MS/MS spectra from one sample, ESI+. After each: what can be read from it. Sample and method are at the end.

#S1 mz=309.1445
strong (>30%): 202.0777 309.1454 [C15H21N2O5+ precursor]
medium (5-30%): 203.0836 249.0883 263.0896 263.1418 277.1189 [C14H17N2O4+] 291.0988 291.1347 [C15H19N2O4+] 292.1176 [C15H18NO5+]
weak (<5%): 86.0964 [C5H12N+] 246.1121 [C14H16NO3+] 259.1084 [C14H15N2O3+] 264.1228 [C14H18NO4+]
Composition C15H21N2O5+; not identified further. This scan alone may not settle the call. (p = 0.98). Eluted at 3.0 min.

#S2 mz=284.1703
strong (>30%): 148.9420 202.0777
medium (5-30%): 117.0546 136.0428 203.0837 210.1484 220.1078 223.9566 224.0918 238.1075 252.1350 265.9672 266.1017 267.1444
Best ion formula, uncertain: C11H26NO7+. This ion alone may not settle the call. Eluted at 3.1 min.

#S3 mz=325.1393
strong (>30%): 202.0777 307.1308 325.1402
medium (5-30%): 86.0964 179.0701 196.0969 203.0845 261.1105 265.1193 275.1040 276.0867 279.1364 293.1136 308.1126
Composition C15H21N2O6+; not identified further. Eluted at 3.1 min.

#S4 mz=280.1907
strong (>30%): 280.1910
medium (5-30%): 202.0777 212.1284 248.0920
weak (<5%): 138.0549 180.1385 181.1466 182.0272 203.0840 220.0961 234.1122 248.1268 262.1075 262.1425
Best ion formula, uncertain: C16H26NO3+. This spectrum alone may not be enough to confirm it. Eluted at 3.2 min.

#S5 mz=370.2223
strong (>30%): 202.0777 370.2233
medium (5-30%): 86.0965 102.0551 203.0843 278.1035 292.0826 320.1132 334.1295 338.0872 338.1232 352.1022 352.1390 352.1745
Low-mass fragments fit 102.0551 C4H8NO2+, 86.0965 C5H12N+. Ranked ion formulas (unconfirmed): C19H32NO6+ 0.28. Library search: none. Eluted at 3.1 min.

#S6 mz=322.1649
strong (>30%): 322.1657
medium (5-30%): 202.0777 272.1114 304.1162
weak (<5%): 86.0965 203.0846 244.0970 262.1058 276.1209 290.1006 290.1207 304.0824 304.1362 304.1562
Best ion formula, uncertain: C17H24NO5+. This spectrum alone may not be enough to confirm it. Eluted at 3.0 min.

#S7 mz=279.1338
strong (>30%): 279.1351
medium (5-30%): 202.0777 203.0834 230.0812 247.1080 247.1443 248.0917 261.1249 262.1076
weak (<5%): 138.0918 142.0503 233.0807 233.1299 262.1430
Composition C14H19N2O4+; not identified further. This scan alone may not settle the call. Eluted at 3.1 min.

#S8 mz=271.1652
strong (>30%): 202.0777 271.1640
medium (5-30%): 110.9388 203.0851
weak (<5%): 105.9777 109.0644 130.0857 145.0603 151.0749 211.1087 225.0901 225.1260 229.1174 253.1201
Best ion formula, uncertain: C13H23N2O4+. This spectrum alone may not be enough to confirm it. Eluted at 3.0 min.

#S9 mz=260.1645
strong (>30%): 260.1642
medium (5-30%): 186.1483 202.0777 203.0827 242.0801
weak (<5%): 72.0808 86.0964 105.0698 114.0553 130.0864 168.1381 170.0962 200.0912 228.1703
Best ion formula, uncertain: C16H22NO2+. Eluted at 3.1 min.

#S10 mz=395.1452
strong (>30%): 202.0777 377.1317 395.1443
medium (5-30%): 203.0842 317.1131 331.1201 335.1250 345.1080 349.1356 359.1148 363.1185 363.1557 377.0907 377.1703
Losses from the precursor: CH4O to 363.1185, C2H4O2 to 335.1250. No confident formula. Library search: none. Eluted at 3.1 min.

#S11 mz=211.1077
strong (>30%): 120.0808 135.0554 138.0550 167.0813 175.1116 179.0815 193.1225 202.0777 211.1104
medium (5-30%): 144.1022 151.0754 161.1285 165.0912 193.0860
Losses from the precursor: CH4O to 179.0815. Low-mass fragments fit 167.0813 C8H11N2O2+, 165.0912 C10H13O2+, 161.1285 C7H17N2O2+, 151.0754 C9H11O2+, 144.1022 C7H14NO2+, 138.0550 C7H8NO2+, 120.0808 C8H10N+. Possible markers: 120.0808 (phenylalanine immonium). No confident formula. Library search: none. Eluted at 3.0 min.

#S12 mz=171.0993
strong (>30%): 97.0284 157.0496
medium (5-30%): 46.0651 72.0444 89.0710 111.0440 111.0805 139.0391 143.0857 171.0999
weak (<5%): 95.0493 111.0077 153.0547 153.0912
Low-mass fragments fit 111.0440 C6H7O2+, 97.0284 C5H5O2+, 46.0651 C2H8N+. No confident formula. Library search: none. Eluted at 3.1 min.

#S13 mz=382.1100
strong (>30%): 122.0093 144.0656 [C6H10NO3+] 191.0486 [C6H11N2O3S+] 202.0777 222.0255 [C7H12NO3S2+] 239.0520 [C7H15N2O3S2+] 293.0625 [C10H17N2O4S2+] 364.1419 382.1139 [C13H24N3O6S2+ precursor]
medium (5-30%): 74.0059 [C2H4NS+] 84.0444 [C4H6NO+] 112.0393 [C5H6NO2+] 203.0858 364.1022
Ion C13H24N3O6S2+, likely [M+H]+ of C13H23N3O6S2; structure open. (p = 0.89). Eluted at 3.1 min.

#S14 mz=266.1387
strong (>30%): 202.0777 248.1281 [C14H18NO3+] 266.1386 [C14H20NO4+ precursor]
medium (5-30%): 72.0807 [C4H10N+] 192.1018 [C11H14NO2+] 203.0851 220.0959 [C12H14NO3+] 230.1169 [C14H16NO2+] 234.0761 234.1124 [C13H16NO3+] 238.1076 [C12H16NO4+] 248.0554 248.0915 252.0869
Composition C14H20NO4+; not identified further. (p = 1.00). Eluted at 3.2 min.

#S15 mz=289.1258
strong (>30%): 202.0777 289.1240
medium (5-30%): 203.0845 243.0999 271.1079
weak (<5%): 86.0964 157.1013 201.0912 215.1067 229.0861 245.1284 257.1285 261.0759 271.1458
Low-mass fragments fit 157.1013 C12H13+, 86.0964 C5H12N+. No confident formula. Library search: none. Eluted at 3.1 min.

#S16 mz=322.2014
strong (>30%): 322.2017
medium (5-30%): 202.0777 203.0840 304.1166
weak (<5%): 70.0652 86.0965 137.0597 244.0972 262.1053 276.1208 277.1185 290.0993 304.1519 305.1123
Best ion formula, uncertain: C18H28NO4+. This spectrum alone may not be enough to confirm it. Eluted at 3.1 min.

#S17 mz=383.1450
strong (>30%): 202.0777 351.1186 [C16H19N2O7+] 365.1320 383.1457 [C17H23N2O8+ precursor]
medium (5-30%): 70.0651 [C4H8N+] 203.0838 241.0865 [C15H13O3+] 319.1143 [C12H19N2O8+] 323.1275 333.1079 [C16H17N2O6+] 337.1328 337.1404 [C16H21N2O6+] 347.1165 365.1708
Best ion formula, uncertain: C17H23N2O8+. (p = 0.56). Eluted at 3.1 min.

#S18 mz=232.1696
strong (>30%): 232.1695 [C15H22NO+ precursor]
medium (5-30%): 186.1277 [C13H16N+] 202.0777 214.1590 [C15H20N+]
weak (<5%): 120.0807 134.0965 [C9H12N+] 158.0965 [C11H12N+] 172.1122 [C12H14N+] 172.1331 176.1071 203.0838 204.1015 214.0860
Ion C15H22NO+, likely [M+H]+ of C15H21NO; structure open. (p = 0.77). Eluted at 3.1 min.

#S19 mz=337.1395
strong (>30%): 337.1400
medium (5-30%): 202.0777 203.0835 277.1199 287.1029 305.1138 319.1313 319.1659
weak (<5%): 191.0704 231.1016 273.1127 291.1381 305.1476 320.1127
Best ion formula, uncertain: C16H21N2O6+. Eluted at 3.0 min.

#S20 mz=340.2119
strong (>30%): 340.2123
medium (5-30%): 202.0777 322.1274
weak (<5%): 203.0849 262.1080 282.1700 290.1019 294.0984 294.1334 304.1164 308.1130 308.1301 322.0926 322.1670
Probably not a sample metabolite as such: calcium adduct ion, CaC12H34N3O5+. (p = 0.51). Eluted at 3.1 min.

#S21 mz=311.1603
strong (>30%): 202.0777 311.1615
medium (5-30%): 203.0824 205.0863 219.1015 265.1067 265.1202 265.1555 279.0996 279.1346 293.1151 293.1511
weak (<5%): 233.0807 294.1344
Composition C15H23N2O5+; not identified further. This ion alone may not settle the call. Eluted at 3.2 min.

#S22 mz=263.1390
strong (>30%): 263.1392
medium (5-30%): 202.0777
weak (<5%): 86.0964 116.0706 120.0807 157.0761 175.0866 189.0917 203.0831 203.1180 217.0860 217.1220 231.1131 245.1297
Best ion formula, uncertain: C14H19N2O3+. Eluted at 3.2 min.

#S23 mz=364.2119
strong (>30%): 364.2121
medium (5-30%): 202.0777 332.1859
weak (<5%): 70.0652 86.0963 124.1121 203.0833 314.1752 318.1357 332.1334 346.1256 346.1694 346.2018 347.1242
Losses from the precursor: CH4O to 332.1859. Ranked ion formulas (unconfirmed): C20H30NO5+ 0.57. Top candidate: [M+H]+ of C20H29NO5. Under C20H30NO5+: assigned ions: 346.2018 C20H28NO4+, 332.1859 C19H26NO4+, 314.1752 C19H24NO3+, 124.1121 C8H14N+, 86.0963 C5H12N+, 70.0652 C4H8N+. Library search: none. Eluted at 3.1 min.

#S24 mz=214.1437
strong (>30%): 214.1436 [C11H20NO3+ precursor]
medium (5-30%): 69.0698 [C5H9+] 96.0807 [C6H10N+] 129.0910 [C7H13O2+] 202.0777
weak (<5%): 86.0599 [C4H8NO+] 87.0804 [C5H11O+] 97.0647 [C6H9O+] 140.0705 [C7H10NO2+] 154.0865 [C8H12NO2+] 182.0808 186.0913 197.0808 203.0832
Best ion formula, uncertain: C11H20NO3+. (p = 0.72). Eluted at 3.1 min.

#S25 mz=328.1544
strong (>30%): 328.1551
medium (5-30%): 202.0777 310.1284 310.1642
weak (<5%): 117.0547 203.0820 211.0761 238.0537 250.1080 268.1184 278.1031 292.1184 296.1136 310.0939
Low-mass fragments fit 117.0547 C5H9O3+. Ranked ion formulas (unconfirmed): C19H22NO4+ 0.48. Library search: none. Eluted at 3.1 min.

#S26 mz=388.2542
strong (>30%): 89.0597 [C4H9O2+] 133.0860 [C6H13O3+] 202.0777 371.2275 [C16H35O9+]
medium (5-30%): 177.1122 [C8H17O4+] 203.0846
weak (<5%): 72.0809 86.0967 102.0550 129.1025 130.0864 335.1117 356.1594 370.1447
Best ion formula, uncertain: C16H38NO9+. (p = 0.82). Eluted at 3.2 min.

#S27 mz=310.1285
strong (>30%): 202.0777 310.1281 [C15H20NO6+ precursor]
medium (5-30%): 138.0913 [C8H12NO+] 203.0841 232.0959 [C13H14NO3+] 246.1116 [C14H16NO3+] 250.1067 [C13H16NO4+] 264.1221 [C14H18NO4+] 266.1378 [C14H20NO4+] 278.1013 [C14H16NO5+] 292.0826 292.1175 [C15H18NO5+] 292.1359 292.1514
Ion C15H20NO6+, likely [M+H]+ of C15H19NO6; structure open. (p = 0.76). Eluted at 3.2 min.

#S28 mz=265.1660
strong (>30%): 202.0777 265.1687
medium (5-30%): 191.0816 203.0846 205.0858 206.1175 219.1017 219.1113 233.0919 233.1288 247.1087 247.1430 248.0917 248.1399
Losses from the precursor: NH3 to 248.1399. No confident formula. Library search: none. Eluted at 3.1 min.

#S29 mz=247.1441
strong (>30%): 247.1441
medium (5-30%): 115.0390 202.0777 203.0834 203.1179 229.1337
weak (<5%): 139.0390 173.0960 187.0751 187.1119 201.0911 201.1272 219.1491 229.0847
Best ion formula, uncertain: C14H19N2O2+. This ion alone may not settle the call. Eluted at 3.0 min.

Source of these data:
Listed for the study as a whole: Synechococcus, environmental samples
Mass spectrometer: Orbitrap Exploris 480
Method: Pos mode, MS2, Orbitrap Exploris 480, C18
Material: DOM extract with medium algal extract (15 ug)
Dataset: DOM Interlab Ring Trial LCMS - Lab 26
Repository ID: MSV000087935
